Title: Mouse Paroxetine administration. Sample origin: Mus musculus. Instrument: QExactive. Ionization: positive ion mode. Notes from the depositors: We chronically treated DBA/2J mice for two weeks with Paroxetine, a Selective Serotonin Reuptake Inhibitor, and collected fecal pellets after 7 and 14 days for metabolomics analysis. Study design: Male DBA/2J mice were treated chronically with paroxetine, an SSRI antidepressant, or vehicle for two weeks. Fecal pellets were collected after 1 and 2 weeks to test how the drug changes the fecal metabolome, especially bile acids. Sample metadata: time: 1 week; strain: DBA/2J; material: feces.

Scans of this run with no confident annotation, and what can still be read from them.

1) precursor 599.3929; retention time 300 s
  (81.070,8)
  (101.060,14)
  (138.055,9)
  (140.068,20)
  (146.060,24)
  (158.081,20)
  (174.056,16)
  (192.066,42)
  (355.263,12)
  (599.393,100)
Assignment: Ion formula probably C36H55O7+. This scan alone may not settle the call.

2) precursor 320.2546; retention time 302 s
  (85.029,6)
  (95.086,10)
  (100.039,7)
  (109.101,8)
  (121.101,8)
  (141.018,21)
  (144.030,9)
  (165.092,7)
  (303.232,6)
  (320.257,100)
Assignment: The ion is C18H35NNaO2+. Another ion of the same compound would help confirm this. Confidence 0.92.
Fragment ions: 85.029 C4H5O2+; 95.086 C7H11+; 100.039 C4H6NO2+; 109.101 C8H13+; 121.101 C9H13+; 320.257 precursor

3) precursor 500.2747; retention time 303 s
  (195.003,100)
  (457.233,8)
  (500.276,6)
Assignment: Likely formula C23H44NO7P ([M+Na]+, ion C23H44NNaO7P+). Confidence 0.98.
Ranked candidates for C23H44NO7P [M+Na]+: 0.24 GP-NAE 18:2, CCCCCC=CCC=CCCCCCCCC(=O)NCCOP(=O)(O)OCC(O)CO; 0.76 not listed
Fragment ions: 195.003 C3H9NaO6P+; 457.233 C21H39NaO7P+; 500.276 precursor

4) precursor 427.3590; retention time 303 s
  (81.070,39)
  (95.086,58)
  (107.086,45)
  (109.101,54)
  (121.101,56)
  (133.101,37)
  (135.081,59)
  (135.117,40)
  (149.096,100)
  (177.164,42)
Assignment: Small ions: 135.117 C10H15+, 133.101 C10H13+, 121.101 C9H13+, 109.101 C8H13+, 107.086 C8H11+, 95.086 C7H11+, 81.070 C6H9+.

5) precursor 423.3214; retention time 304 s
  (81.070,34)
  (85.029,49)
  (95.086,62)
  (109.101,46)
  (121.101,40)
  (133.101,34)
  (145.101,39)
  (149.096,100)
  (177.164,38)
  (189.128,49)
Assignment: Ion formula probably C24H43N2O4+. The call may need more than this one scan. Confidence 0.59.
Fragment ions: 81.070 C6H9+; 85.029 C4H5O2+; 95.086 C7H11+; 109.101 C8H13+; 121.101 C9H13+; 133.101 C10H13+; 145.101 C11H13+; 149.096 C10H13O+; 177.164 C13H21+; 189.128 C13H17O+

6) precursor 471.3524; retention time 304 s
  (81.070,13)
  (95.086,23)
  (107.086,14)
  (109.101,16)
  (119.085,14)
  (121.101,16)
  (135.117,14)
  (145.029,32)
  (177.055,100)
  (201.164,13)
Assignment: Small ions: 135.117 C10H15+, 121.101 C9H13+, 119.085 C9H11+, 109.101 C8H13+, 107.086 C8H11+, 95.086 C7H11+, 81.070 C6H9+.

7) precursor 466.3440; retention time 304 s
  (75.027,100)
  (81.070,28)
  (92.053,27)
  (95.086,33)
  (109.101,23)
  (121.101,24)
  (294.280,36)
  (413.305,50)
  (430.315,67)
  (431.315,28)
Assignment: Small ions: 121.101 C9H13+, 109.101 C8H13+, 95.086 C7H11+, 81.070 C6H9+.

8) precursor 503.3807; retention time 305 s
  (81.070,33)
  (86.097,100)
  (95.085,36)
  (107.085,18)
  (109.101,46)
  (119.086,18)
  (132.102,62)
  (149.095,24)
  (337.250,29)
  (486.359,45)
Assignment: Small ions: 119.086 C9H11+, 109.101 C8H13+, 107.085 C8H11+, 95.085 C7H11+, 86.097 C5H12N+, 81.070 C6H9+.

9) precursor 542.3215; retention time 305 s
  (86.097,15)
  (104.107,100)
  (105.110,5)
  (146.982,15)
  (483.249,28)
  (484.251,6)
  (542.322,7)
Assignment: Likely formula C26H50NO7P ([M+Na]+, ion C26H50NNaO7P+). Confidence 0.97.
Fragment ions: 86.097 C5H12N+; 104.107 C5H14NO+; 146.982 C2H5NaO4P+; 483.249 C23H41NaO7P+; 542.322 precursor

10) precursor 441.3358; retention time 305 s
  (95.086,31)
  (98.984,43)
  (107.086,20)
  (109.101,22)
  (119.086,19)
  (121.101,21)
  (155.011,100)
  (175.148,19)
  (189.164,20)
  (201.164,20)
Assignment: The ion is C29H45O3+. This scan alone may not settle the call. Confidence 0.97.
Ranked candidates for C29H44O3 [M+H]+: 0.05 CC1C(=O)CCC2(C)C1CCC1(C)C2CCC2C3=CC(C)(C)CCC3(C(=O)O)CCC21C; 0.04 1-Norbetulonic acid, C=C(C)C1CCC2(C(=O)O)CCC3(C)C(CCC4C5(C)CC(=O)C(C)(C)C5CCC43C)C12; 0.03 Akebonic Acid, C=C1CCC2(C(=O)O)CCC3(C)C(=CCC4C5(C)CCC(O)C(C)(C)C5CCC43C)C2C1; 0.88 not listed
Fragment ions: 95.086 C7H11+; 107.086 C8H11+; 109.101 C8H13+; 119.086 C9H11+; 121.101 C9H13+; 175.148 C13H19+; 189.164 C14H21+; 201.164 C15H21+

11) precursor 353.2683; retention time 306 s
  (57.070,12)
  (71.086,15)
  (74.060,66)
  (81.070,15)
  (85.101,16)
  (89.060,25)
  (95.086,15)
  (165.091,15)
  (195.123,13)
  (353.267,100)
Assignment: Ion formula probably C19H38NaO4+. Confidence 0.54.
Fragment ions: 57.070 C4H9+; 71.086 C5H11+; 81.070 C6H9+; 85.101 C6H13+; 95.086 C7H11+; 353.267 precursor

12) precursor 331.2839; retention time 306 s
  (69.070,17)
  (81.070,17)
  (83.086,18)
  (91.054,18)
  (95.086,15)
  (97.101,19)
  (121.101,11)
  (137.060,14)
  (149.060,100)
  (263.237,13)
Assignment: Likely formula C19H38O4 ([M+H]+, ion C19H39O4+). Confidence 0.98.
Ranked candidates for C19H38O4 [M+H]+: 0.14 methyl 9,18-dihydroxyoctadecanoate, COC(=O)CCCCCCCC(O)CCCCCCCCCO; 0.13 methyl 10,18-dihydroxyoctadecanoate, COC(=O)CCCCCCCCC(O)CCCCCCCCO; 0.04 methyl 9,10-dihydroxyoctadecanoate, CCCCCCCCC(O)C(O)CCCCCCCC(=O)OC; 0.69 not listed
Fragment ions: 69.070 C5H9+; 81.070 C6H9+; 83.086 C6H11+; 91.054 C7H7+; 95.086 C7H11+; 97.101 C7H13+; 121.101 C9H13+; 263.237 C18H31O+

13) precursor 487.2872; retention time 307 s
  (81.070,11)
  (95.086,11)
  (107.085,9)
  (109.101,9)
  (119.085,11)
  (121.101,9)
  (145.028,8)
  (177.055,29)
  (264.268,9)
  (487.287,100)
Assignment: Small ions: 121.101 C9H13+, 119.085 C9H11+, 109.101 C8H13+, 107.085 C8H11+, 95.086 C7H11+, 81.070 C6H9+.

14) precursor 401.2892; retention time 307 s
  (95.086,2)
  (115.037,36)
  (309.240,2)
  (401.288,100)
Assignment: Likely formula C20H42O6 ([M+Na]+, ion C20H42NaO6+). Confidence 0.73.
Fragment ions: 95.086 C7H11+; 115.037 C3H8NaO3+; 309.240 C17H34NaO3+; 401.288 precursor

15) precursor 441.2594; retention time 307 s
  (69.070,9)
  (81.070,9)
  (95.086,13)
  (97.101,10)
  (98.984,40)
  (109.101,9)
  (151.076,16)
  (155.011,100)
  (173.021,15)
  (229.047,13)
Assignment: Tentatively the lipid LPG O-14:1 (C20H41O8P, [M+H]+). Confidence 0.69.
Fragment ions: 69.070 C5H9+; 81.070 C6H9+; 95.086 C7H11+; 97.101 C7H13+; 98.984 H4O4P+; 109.101 C8H13+; 151.076 C9H11O2+; 155.011 C3H8O5P+; 173.021 C3H10O6P+; 229.047 C6H14O7P+

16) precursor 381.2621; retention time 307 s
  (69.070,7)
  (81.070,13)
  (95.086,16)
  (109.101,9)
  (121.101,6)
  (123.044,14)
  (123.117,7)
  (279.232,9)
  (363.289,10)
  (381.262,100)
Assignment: Ion formula probably C20H38NaO5+. Another ion of the same compound would help confirm this. Confidence 0.88.
Fragment ions: 69.070 C5H9+; 81.070 C6H9+; 95.086 C7H11+; 109.101 C8H13+; 121.101 C9H13+; 123.044 C7H7O2+; 123.117 C9H15+; 279.232 C18H31O2+; 381.262 precursor

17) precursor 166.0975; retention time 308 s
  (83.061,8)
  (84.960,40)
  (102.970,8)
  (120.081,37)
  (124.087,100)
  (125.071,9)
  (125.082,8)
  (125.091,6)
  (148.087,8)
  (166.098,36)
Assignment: Likely formula C8H11N3O ([M+H]+, ion C8H12N3O+). Confidence 0.75.
Fragment ions: 83.061 C4H7N2+; 124.087 C6H10N3+; 125.071 C6H9N2O+; 148.087 C8H10N3+; 166.098 precursor

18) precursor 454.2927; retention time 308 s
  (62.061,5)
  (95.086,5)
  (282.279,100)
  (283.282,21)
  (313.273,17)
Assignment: Probably LPE 16:0, C21H44NO7P, as [M+H]+. Confidence 0.84.
Fragment ions: 62.061 C2H8NO+; 95.086 C7H11+; 282.279 C18H36NO+; 313.273 C19H37O3+

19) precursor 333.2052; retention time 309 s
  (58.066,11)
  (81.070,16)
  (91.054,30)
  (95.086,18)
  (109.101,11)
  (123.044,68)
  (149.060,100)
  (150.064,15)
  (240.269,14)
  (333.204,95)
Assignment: Ion formula probably C20H29O4+. Confidence 0.70.
Fragment ions: 81.070 C6H9+; 91.054 C7H7+; 95.086 C7H11+; 109.101 C8H13+; 123.044 C7H7O2+; 149.060 C9H9O2+; 333.204 precursor

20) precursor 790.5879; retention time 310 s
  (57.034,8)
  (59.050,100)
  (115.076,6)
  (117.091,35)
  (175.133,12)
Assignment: [M+NH4]+ of C39H80O14, probably CC(O)COC(C)COC(C)COC(C)COC(C)COC(C)COC(C)COC(C)COC(C)COC(C)COC(C)COC(C)COC(C)CO. Confidence 0.77.
Ranked candidates for C39H80O14 [M+NH4]+: 0.77 CC(O)COC(C)COC(C)COC(C)COC(C)COC(C)COC(C)COC(C)COC(C)COC(C)COC(C)COC(C)COC(C)CO; 0.23 not listed
Fragment ions: 57.034 C3H5O+; 59.050 C3H7O+; 115.076 C6H11O2+; 117.091 C6H13O2+; 175.133 C9H19O3+

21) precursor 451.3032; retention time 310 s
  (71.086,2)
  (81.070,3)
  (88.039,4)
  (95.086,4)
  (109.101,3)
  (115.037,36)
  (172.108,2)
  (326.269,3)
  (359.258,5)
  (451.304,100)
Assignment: Likely formula C24H44O6 ([M+Na]+, ion C24H44NaO6+). Confidence 0.72.
Fragment ions: 71.086 C5H11+; 81.070 C6H9+; 95.086 C7H11+; 109.101 C8H13+; 115.037 C3H8NaO3+; 451.304 precursor
